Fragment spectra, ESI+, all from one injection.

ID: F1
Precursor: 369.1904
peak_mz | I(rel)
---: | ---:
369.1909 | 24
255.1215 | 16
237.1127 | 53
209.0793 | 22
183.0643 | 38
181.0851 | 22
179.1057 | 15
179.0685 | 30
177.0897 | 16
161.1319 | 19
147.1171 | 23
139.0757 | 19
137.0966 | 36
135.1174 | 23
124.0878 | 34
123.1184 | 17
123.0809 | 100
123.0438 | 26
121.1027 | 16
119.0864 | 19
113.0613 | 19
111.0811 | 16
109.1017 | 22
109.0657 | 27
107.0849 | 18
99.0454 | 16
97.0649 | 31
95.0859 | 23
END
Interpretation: Ion C17H30NaO7+, likely [M+Na]+ of C17H30O7; structure open. A better scan would help confirm this. Estimated probability 0.72. Eluted at 10.9 min.
Peak assignments: 369.1909 precursor; 209.0793 C9H14NaO4+; 179.0685 C8H12NaO3+; 161.1319 C12H17+; 147.1171 C11H15+; 139.0757 C8H11O2+; 137.0966 C9H13O+; 135.1174 C10H15+; 123.1184 C9H15+; 123.0809 C8H11O+; 123.0438 C7H7O2+; 121.1027 C9H13+; 119.0864 C9H11+; 113.0613 C6H9O2+; 111.0811 C7H11O+; 109.1017 C8H13+; 109.0657 C7H9O+; 107.0849 C8H11+; 99.0454 C5H7O2+; 97.0649 C6H9O+; 95.0859 C7H11+

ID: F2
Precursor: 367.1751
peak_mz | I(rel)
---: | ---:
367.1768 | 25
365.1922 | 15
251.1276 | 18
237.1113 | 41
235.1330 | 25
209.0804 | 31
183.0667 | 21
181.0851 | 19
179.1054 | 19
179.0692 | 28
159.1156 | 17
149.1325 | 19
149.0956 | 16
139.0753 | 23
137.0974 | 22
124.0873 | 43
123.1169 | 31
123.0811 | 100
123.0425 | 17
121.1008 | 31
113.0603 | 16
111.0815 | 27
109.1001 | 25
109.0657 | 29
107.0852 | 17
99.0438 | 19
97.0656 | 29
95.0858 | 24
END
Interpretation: Tentative formulas, best first: C19H27O7+ (score 0.57, explains 100%). The first would be C19H26O7 as [M+H]+. Assuming C19H27O7+: peaks explained: 251.1276 C14H19O4+, 237.1113 C13H17O4+, 235.1330 C14H19O3+, 209.0804 C11H13O4+, 183.0667 C9H11O4+, 181.0851 C10H13O3+, 179.1054 C11H15O2+, 179.0692 C10H11O3+, 159.1156 C12H15+, 149.1325 C11H17+, 149.0956 C10H13O+, 139.0753 C8H11O2+, 137.0974 C9H13O+, 123.1169 C9H15+, 123.0811 C8H11O+, 121.1008 C9H13+, 113.0603 C6H9O2+, 111.0815 C7H11O+, 109.1001 C8H13+, 109.0657 C7H9O+, 107.0852 C8H11+, 99.0438 C5H7O2+, 97.0656 C6H9O+, 95.0858 C7H11+. Neutral losses: C5H8O4 to 235.1330. Eluted at 10.9 min.

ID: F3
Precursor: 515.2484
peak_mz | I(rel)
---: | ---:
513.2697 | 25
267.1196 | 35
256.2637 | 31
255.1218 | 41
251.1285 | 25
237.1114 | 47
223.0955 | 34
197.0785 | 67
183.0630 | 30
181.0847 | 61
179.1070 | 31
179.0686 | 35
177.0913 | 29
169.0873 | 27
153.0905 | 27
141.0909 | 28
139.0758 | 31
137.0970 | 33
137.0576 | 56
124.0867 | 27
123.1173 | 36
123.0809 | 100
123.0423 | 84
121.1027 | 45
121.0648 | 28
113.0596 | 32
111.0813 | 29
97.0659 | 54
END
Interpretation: Low-mass fragments fit 123.1173 C9H15+, 121.1027 C9H13+, 97.0659 C6H9O+. Eluted at 10.6 min.

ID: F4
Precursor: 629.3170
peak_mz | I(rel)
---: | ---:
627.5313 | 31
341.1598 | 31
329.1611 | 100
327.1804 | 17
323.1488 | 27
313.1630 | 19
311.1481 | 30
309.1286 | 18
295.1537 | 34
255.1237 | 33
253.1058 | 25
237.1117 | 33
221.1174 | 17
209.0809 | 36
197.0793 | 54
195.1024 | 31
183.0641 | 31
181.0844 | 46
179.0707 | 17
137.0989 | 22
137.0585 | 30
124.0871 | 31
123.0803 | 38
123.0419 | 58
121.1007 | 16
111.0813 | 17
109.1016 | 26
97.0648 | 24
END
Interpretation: Tentative formulas, best first: C29H50NaO13+ (score 0.11, explains 95%). Low-mass fragments fit 109.1016 C8H13+. Eluted at 10.7 min.

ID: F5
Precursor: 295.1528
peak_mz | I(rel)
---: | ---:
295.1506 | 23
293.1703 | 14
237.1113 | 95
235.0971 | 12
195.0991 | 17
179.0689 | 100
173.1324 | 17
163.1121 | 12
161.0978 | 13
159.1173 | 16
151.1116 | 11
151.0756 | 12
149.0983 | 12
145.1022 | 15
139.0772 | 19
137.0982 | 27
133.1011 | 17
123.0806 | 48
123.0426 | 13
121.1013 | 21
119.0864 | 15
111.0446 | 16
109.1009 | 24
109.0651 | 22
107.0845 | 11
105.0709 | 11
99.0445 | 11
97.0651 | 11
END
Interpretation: Ion C14H24NaO5+, likely [M+Na]+ of C14H24O5; structure open. A better scan would help confirm this. Estimated probability 0.71. Eluted at 10.6 min.
Peak assignments: 295.1506 precursor; 195.0991 C9H16NaO3+; 179.0689 C8H12NaO3+; 173.1324 C13H17+; 163.1121 C11H15O+; 161.0978 C11H13O+; 159.1173 C12H15+; 151.1116 C10H15O+; 151.0756 C9H11O2+; 145.1022 C11H13+; 133.1011 C10H13+; 123.0806 C8H11O+; 123.0426 C5H8NaO2+; 121.1013 C9H13+; 119.0864 C9H11+; 111.0446 C6H7O2+; 109.1009 C8H13+; 109.0651 C7H9O+; 105.0709 C8H9+; 99.0445 C5H7O2+; 97.0651 C6H9O+

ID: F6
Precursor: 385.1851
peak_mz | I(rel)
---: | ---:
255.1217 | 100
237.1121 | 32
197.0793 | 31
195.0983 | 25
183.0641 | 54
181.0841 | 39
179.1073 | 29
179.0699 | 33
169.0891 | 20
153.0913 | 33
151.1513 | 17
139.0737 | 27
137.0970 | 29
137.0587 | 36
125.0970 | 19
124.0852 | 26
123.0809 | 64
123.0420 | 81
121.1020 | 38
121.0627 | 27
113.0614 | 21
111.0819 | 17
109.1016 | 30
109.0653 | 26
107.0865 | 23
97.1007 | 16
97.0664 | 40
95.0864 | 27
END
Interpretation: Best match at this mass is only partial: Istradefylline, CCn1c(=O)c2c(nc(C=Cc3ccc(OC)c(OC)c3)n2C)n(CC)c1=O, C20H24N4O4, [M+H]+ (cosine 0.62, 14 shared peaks). Tentative formulas, best first: C17H30NaO8+ (score 0.12, explains 100%). Low-mass fragments fit 121.1020 C9H13+, 111.0819 C7H11O+, 109.1016 C8H13+, 107.0865 C8H11+, 97.1007 C7H13+, 97.0664 C6H9O+, 95.0864 C7H11+. Eluted at 10.5 min.

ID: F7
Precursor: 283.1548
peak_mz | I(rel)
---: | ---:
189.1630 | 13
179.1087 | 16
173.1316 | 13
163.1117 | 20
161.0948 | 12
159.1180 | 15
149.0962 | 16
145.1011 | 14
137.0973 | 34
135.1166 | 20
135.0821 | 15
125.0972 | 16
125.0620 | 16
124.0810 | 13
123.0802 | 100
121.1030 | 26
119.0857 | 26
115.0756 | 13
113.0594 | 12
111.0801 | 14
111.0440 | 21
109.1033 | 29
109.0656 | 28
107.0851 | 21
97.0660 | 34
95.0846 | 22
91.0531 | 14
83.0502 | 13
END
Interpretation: [M+H]+ of C15H22O5, probably artemisinin, CC1CCC2C(C)C(=O)OC3OC4(C)CCC1C32OO4. Estimated probability 0.71. Eluted at 10.6 min.
Peak assignments: 173.1316 C13H17+; 163.1117 C11H15O+; 161.0948 C11H13O+; 159.1180 C12H15+; 149.0962 C10H13O+; 145.1011 C11H13+; 137.0973 C9H13O+; 135.1166 C10H15+; 135.0821 C9H11O+; 125.0972 C8H13O+; 123.0802 C8H11O+; 119.0857 C9H11+; 115.0756 C6H11O2+; 113.0594 C6H9O2+; 111.0801 C7H11O+; 111.0440 C6H7O2+; 109.0656 C7H9O+; 107.0851 C8H11+; 97.0660 C6H9O+; 95.0846 C7H11+; 91.0531 C7H7+; 83.0502 C5H7O+
Candidates for C15H22O5 [M+H]+, with the chance of each: artemisinin, CC1CCC2C(C)C(=O)OC3OC4(C)CCC1C32OO4 71%; CC1CCC2CC(=O)OC3(C)OC4(C)CCC1C23OO4 5%; CC1CCC23OOC(C)(O2)C2OC3(C1)C(C)C(=O)C2C 4%; CC1COC2OC3(C)CCC4C(C)C(=O)CC1C24OO3 3%; something else 17%

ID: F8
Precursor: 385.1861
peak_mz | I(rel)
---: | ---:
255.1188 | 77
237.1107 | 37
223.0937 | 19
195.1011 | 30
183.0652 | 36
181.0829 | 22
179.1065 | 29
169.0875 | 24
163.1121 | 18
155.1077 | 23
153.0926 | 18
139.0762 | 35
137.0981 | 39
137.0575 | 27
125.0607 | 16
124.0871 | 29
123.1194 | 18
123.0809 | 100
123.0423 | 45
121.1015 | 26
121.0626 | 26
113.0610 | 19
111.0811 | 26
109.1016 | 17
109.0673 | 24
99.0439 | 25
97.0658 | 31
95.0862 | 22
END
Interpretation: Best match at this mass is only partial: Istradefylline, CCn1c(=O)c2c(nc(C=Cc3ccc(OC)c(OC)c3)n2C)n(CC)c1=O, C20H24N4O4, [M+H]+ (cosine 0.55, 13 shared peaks). Low-mass fragments fit 121.1015 C9H13+, 113.0610 C6H9O2+, 109.1016 C8H13+, 95.0862 C7H11+. Eluted at 11.0 min.

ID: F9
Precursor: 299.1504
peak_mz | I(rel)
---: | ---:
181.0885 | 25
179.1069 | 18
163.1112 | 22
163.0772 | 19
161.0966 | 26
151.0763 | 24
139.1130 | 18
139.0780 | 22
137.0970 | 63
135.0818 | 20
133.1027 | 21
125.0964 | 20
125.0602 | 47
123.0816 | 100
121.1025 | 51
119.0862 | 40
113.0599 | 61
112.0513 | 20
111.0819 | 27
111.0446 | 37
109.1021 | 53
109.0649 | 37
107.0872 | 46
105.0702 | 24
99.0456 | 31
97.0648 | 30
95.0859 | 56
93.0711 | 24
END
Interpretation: Tentative composition C15H23O6+. Estimated probability 0.75. Eluted at 10.9 min.
Peak assignments: 179.1069 C11H15O2+; 163.1112 C11H15O+; 161.0966 C11H13O+; 151.0763 C9H11O2+; 139.1130 C9H15O+; 137.0970 C9H13O+; 135.0818 C9H11O+; 133.1027 C10H13+; 125.0964 C8H13O+; 125.0602 C7H9O2+; 123.0816 C8H11O+; 121.1025 C9H13+; 119.0862 C9H11+; 113.0599 C6H9O2+; 111.0819 C7H11O+; 111.0446 C6H7O2+; 109.1021 C8H13+; 109.0649 C7H9O+; 107.0872 C8H11+; 105.0702 C8H9+; 99.0456 C5H7O2+; 97.0648 C6H9O+; 95.0859 C7H11+; 93.0711 C7H9+

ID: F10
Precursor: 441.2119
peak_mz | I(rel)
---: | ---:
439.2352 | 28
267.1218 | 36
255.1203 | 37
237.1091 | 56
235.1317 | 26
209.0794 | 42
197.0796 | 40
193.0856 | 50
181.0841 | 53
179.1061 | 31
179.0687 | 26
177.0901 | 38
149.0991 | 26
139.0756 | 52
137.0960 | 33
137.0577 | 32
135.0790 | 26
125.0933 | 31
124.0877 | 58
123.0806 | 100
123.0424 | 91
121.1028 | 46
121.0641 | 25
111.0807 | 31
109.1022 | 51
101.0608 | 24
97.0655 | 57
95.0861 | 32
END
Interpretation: Ion C20H34NaO9+, likely [M+Na]+ of C20H34O9; structure open. A better scan would help confirm this. Estimated probability 0.79. Eluted at 10.6 min.
Peak assignments: 255.1203 C11H20NaO5+; 237.1091 C11H18NaO4+; 193.0856 C11H13O3+; 181.0841 C8H14NaO3+; 139.0756 C8H11O2+; 137.0960 C9H13O+; 137.0577 C6H10NaO2+; 125.0933 C6H14NaO+; 123.0806 C8H11O+; 123.0424 C5H8NaO2+; 121.1028 C9H13+; 121.0641 C8H9O+; 111.0807 C7H11O+; 109.1022 C8H13+; 101.0608 C5H9O2+; 97.0655 C6H9O+; 95.0861 C7H11+

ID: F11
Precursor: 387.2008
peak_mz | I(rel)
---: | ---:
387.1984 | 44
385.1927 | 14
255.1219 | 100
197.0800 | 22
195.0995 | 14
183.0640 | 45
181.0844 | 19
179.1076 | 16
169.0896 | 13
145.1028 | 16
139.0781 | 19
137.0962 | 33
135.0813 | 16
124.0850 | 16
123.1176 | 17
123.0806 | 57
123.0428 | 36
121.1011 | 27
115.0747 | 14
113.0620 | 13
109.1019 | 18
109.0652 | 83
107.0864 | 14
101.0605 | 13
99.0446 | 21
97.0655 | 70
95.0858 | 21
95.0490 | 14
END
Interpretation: Tentative composition C17H32NaO8+. This ion alone may not settle the call. Estimated probability 0.69. Eluted at 10.6 min.
Peak assignments: 255.1219 C11H20NaO5+; 195.0995 C9H16NaO3+; 179.1076 C11H15O2+; 145.1028 C11H13+; 137.0962 C9H13O+; 135.0813 C9H11O+; 123.1176 C9H15+; 123.0806 C8H11O+; 121.1011 C9H13+; 115.0747 C6H11O2+; 109.1019 C8H13+; 109.0652 C7H9O+; 107.0864 C8H11+; 101.0605 C5H9O2+; 99.0446 C5H7O2+; 97.0655 C6H9O+; 95.0858 C7H11+; 95.0490 C6H7O+

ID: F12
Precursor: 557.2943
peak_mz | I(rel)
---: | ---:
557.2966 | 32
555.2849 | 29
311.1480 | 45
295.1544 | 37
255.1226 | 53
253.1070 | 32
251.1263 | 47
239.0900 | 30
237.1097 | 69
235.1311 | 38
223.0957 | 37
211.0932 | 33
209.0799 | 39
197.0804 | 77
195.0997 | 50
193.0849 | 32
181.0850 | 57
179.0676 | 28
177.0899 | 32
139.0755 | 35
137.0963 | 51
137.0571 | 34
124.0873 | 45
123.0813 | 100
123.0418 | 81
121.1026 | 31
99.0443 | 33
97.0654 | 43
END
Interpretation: Tentative formulas, best first: C26H46NaO11+ (score 0.13, explains 100%). Low-mass fragments fit 121.1026 C9H13+. Eluted at 10.6 min.

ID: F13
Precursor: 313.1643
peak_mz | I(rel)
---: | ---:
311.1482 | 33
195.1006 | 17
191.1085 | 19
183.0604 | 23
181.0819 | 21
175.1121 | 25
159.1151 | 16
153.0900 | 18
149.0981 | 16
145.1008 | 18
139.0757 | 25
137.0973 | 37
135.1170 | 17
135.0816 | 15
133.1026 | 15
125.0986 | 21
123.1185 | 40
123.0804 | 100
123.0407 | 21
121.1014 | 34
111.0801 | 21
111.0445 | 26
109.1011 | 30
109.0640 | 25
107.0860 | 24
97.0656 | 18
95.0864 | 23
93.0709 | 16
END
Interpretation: Tentative composition C14H26NaO6+. This ion alone may not settle the call. Estimated probability 0.66. Eluted at 10.6 min.
Peak assignments: 191.1085 C12H15O2+; 181.0819 C8H14NaO3+; 175.1121 C12H15O+; 145.1008 C11H13+; 139.0757 C8H11O2+; 137.0973 C9H13O+; 135.1170 C10H15+; 135.0816 C9H11O+; 133.1026 C10H13+; 123.1185 C9H15+; 123.0804 C8H11O+; 123.0407 C5H8NaO2+; 121.1014 C9H13+; 111.0801 C7H11O+; 111.0445 C6H7O2+; 109.1011 C8H13+; 107.0860 C8H11+; 97.0656 C6H9O+; 95.0864 C7H11+; 93.0709 C7H9+

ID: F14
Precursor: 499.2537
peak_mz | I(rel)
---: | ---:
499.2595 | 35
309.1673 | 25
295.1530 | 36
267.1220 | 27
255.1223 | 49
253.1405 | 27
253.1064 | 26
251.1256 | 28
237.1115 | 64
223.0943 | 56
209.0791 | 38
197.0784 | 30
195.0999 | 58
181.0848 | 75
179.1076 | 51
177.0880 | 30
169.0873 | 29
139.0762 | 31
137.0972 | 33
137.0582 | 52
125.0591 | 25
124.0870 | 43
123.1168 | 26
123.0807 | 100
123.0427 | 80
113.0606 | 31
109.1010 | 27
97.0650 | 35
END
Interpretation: Tentative composition C23H40NaO10+. Estimated probability 0.56. Eluted at 10.5 min.
Peak assignments: 253.1405 C12H22NaO4+; 223.0943 C10H16NaO4+; 197.0784 C8H14NaO4+; 179.1076 C11H15O2+; 177.0880 C9H14NaO2+; 169.0873 C9H13O3+; 139.0762 C8H11O2+; 137.0972 C9H13O+; 137.0582 C6H10NaO2+; 125.0591 C7H9O2+; 123.1168 C9H15+; 123.0807 C8H11O+; 113.0606 C6H9O2+; 109.1010 C8H13+; 97.0650 C6H9O+

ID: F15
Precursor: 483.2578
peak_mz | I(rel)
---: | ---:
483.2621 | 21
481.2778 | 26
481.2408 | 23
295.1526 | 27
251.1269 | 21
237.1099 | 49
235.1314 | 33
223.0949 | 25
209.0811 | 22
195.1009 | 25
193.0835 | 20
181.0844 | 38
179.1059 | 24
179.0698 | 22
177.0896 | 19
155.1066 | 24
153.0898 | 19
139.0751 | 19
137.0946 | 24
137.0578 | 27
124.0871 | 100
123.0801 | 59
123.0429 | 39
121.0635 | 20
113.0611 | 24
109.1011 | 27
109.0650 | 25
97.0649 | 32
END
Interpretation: Tentative formulas, best first: C23H40NaO9+ (score 0.14, explains 95%). Low-mass fragments fit 113.0611 C6H9O2+. Eluted at 10.8 min.

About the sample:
Organism or sample type: Homo sapiens
MS platform: maXis
Method: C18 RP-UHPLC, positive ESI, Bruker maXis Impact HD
Material: feces (swab extract)
Extract: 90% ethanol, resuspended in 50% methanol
Data set: feeding study
Tags: human, fecal, swab wash test
